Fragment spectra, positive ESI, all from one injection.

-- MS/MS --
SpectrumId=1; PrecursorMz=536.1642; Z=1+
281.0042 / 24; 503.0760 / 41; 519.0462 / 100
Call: Reads as siloxane background ion. A better scan would help confirm this. Confidence 0.93. RT 22.4 min.

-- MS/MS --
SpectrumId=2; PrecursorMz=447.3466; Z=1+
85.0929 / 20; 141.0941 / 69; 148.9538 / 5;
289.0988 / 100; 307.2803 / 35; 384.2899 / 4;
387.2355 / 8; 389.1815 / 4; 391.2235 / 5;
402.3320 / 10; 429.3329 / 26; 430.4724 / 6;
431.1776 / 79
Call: Ion formula probably C28H47O4+. A better scan would help confirm this. Much of the strong signal is not assigned to this ion. RT 22.4 min.

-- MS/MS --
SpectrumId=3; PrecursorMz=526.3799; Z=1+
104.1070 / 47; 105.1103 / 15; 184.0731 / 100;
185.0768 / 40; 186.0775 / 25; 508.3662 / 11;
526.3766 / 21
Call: Ion formula probably C26H55NO7P+. The selected precursor is its M+2 isotope peak. Confidence 0.71. RT 22.5 min.

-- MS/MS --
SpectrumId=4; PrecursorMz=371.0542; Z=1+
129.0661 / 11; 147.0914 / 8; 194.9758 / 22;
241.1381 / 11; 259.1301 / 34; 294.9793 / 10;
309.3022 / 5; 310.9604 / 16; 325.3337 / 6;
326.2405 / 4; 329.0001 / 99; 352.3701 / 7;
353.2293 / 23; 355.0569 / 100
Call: Reads as metal adduct ion. A better scan would help confirm this. Confidence 0.76. RT 23.1 min.

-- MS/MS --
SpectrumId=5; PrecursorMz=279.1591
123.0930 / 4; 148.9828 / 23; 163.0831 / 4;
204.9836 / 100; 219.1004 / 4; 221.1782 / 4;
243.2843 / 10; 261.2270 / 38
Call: Composition C16H23O4+; not identified further. A better scan would help confirm this. Much of the strong signal is not assigned to this ion. RT 22.9 min.

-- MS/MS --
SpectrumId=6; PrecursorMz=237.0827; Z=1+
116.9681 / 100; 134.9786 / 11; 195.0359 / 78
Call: Likely calcium adduct ion: CaC8H21O3S+. Confidence 0.93. RT 23.0 min.

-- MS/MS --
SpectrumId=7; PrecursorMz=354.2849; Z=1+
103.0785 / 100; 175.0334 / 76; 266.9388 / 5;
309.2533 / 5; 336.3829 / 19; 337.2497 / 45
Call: Reads as siloxane background ion. A better scan would help confirm this. Confidence 0.93. RT 22.5 min.

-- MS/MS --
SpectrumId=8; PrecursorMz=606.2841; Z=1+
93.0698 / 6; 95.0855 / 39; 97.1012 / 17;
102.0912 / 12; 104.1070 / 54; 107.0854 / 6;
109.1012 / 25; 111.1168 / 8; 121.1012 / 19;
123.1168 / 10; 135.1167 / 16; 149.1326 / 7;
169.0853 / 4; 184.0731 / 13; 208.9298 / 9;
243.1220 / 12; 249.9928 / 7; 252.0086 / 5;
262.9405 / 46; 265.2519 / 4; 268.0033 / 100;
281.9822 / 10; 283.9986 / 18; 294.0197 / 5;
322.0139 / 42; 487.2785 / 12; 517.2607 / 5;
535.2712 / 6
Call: Small ions: 149.1326 C11H17+, 135.1167 C10H15+, 123.1168 C9H15+, 121.1012 C9H13+, 111.1168 C8H15+, 109.1012 C8H13+, 107.0854 C8H11+, 104.1070 C5H14NO+, 102.0912 C5H12NO+, 97.1012 C7H13+, 95.0855 C7H11+, 93.0698 C7H9+. No confident formula. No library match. RT 22.7 min.

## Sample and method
Sample origin: Mus musculus
Instrument: LTQ Orbitrap Velos Pro
Method: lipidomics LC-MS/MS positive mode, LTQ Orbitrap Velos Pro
Material: lung
Time: 4 days
Project: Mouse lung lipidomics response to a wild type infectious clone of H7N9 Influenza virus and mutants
